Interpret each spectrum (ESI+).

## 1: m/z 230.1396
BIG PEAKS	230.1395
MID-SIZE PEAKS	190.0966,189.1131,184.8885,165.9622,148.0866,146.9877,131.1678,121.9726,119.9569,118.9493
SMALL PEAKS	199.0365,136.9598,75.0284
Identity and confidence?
Ion formula probably C12H16N5+. This scan alone may not settle the call. Elutes at 7.2 min.

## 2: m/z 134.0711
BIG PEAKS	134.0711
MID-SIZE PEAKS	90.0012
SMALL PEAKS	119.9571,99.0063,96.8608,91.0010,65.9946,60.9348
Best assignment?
Ion formula probably C7H8N3+. This scan alone may not settle the call. Elutes at 7.2 min.

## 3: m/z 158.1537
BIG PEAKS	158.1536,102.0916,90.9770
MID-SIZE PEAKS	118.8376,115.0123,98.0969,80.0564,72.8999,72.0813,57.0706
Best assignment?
Likely formula C9H19NO ([M+H]+, ion C9H20NO+). (p = 0.94). Elutes at 7.2 min.
Assigned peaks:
- 57.0706: C4H9+
- 72.0813: C4H10N+
- 98.0969: C6H12N+
- 102.0916: C5H12NO+
- 158.1536: C9H20NO+ precursor
Ranked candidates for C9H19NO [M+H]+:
- 3-methyl-N-(2-methylpropyl)butanamide, CC(C)CNC(=O)CC(C)C: 4%
- N,N-dibutylformamide, CCCCN(C=O)CCCC: 4%
- N-(2-methylpropyl)pentanamide, CCCCC(=O)NCC(C)C: 4%
- not listed: 88%

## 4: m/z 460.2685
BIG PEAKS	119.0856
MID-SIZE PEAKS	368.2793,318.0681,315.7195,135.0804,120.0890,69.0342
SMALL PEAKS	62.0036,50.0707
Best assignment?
Ion formula probably C26H38NO6+. This scan alone may not settle the call. (p = 0.70). Elutes at 7.3 min.
Assigned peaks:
- 69.0342: C4H5O+
- 119.0856: C9H11+
- 135.0804: C9H11O+

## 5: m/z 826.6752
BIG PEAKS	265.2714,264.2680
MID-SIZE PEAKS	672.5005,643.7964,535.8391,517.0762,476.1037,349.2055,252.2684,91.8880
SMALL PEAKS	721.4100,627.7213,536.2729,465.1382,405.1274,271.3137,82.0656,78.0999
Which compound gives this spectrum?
Likely the lipid HexCer 42:2;O3 (C48H91NO9, [M+H]+). This scan alone may not settle the call. (p = 0.88). Elutes at 7.3 min.
Assigned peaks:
- 82.0656: C5H8N+
- 252.2684: C17H34N+
- 264.2680: C18H34N+

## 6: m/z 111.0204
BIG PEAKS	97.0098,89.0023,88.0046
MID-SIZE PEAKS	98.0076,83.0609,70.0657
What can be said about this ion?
No confident formula. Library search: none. Elutes at 7.3 min.

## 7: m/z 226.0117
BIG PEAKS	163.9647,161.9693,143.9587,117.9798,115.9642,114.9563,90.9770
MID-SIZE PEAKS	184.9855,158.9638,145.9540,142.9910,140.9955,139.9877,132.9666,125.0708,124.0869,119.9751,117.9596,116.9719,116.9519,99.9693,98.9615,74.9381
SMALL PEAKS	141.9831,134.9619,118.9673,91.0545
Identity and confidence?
Reads as inorganic or metal-containing ion. (p = 0.80). Elutes at 7.3 min.

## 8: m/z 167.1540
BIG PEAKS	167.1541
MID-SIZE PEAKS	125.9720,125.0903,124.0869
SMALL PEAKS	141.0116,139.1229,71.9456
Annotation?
Ion formula probably C10H19N2+. This scan alone may not settle the call. Elutes at 7.4 min.

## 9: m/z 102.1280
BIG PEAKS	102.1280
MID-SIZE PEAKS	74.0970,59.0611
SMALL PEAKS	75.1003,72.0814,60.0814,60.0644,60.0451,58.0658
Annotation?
[M+H]+ of C6H15N, probably Triethylamine, CCN(CC)CC. Likely class: Organonitrogen compounds. (p = 0.80). Elutes at 7.4 min.
Assigned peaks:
- 58.0658: C3H8N+
- 60.0814: C3H10N+
- 72.0814: C4H10N+
- 74.0970: C4H12N+
- 102.1280: C6H16N+ precursor
Ranked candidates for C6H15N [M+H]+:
- Triethylamine, CCN(CC)CC: 80%
- not listed: 20%

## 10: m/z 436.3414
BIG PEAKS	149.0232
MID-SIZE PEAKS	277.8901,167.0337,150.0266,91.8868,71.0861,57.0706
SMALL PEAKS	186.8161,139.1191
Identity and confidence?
Likely formula C26H42O4 ([M+NH4]+, ion C26H46NO4+). (p = 0.90). Elutes at 7.5 min.
Assigned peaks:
- 57.0706: C4H9+
- 71.0861: C5H11+
- 149.0232: C8H5O3+
- 167.0337: C8H7O4+
Ranked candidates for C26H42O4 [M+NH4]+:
- Dinonyl phthalate, CCCCCCCCCOC(=O)c1ccccc1C(=O)OCCCCCCCCC: 11%
- Octyl decyl phthalate, CCCCCCCCCCOC(=O)c1ccccc1C(=O)OCCCCCCCC: 5%
- 1-O-heptyl 2-O-undecyl benzene-1,2-dicarboxylate, CCCCCCCCCCCOC(=O)c1ccccc1C(=O)OCCCCCCC: 4%
- bis(2-ethylheptyl) benzene-1,2-dicarboxylate, CCCCCC(CC)COC(=O)c1ccccc1C(=O)OCC(CC)CCCCC: 3%
- not listed: 77%

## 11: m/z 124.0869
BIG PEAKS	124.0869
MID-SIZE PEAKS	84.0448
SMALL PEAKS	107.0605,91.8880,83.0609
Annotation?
Ion formula C6H10N3+; adduct and structure open. Elutes at 7.5 min.

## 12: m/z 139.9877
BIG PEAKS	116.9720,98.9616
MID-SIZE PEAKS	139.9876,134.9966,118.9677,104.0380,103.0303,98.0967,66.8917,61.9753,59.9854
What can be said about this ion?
Reads as inorganic or metal-containing ion. This scan alone may not settle the call. (p = 0.78). Elutes at 7.7 min.

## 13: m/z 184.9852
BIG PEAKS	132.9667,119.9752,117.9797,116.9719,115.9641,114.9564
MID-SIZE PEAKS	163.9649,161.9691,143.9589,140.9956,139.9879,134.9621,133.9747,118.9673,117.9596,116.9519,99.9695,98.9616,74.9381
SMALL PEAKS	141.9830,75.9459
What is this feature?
Reads as inorganic or metal-containing ion. (p = 0.80). Elutes at 7.7 min.

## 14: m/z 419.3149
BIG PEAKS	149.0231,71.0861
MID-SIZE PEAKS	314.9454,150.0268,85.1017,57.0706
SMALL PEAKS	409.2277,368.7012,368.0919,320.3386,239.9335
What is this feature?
Ion formula probably C26H43O4+. This scan alone may not settle the call. (p = 0.65). Elutes at 7.8 min.
Assigned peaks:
- 57.0706: C4H9+
- 71.0861: C5H11+
- 85.1017: C6H13+
- 149.0231: C8H5O3+
Ranked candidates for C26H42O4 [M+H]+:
- Diisononyl phthalate, CC(C)CCCCCCOC(=O)c1ccccc1C(=O)OCCCCCCC(C)C: 30%
- Bis(3,5,5-trimethylhexyl) phthalate, CC(CCOC(=O)c1ccccc1C(=O)OCCC(C)CC(C)(C)C)CC(C)(C)C: 5%
- CC(C)CCCCCCCOC(=O)c1ccccc1C(=O)OCCCCCC(C)C: 3%
- not listed: 62%

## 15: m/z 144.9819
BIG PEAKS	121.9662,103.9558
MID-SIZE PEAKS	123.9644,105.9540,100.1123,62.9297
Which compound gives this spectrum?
Reads as inorganic or metal-containing ion. (p = 0.80). Elutes at 7.9 min.

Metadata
MS platform: Q Exactive
Study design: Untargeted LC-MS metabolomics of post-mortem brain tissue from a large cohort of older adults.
Run details: run type: blank
Data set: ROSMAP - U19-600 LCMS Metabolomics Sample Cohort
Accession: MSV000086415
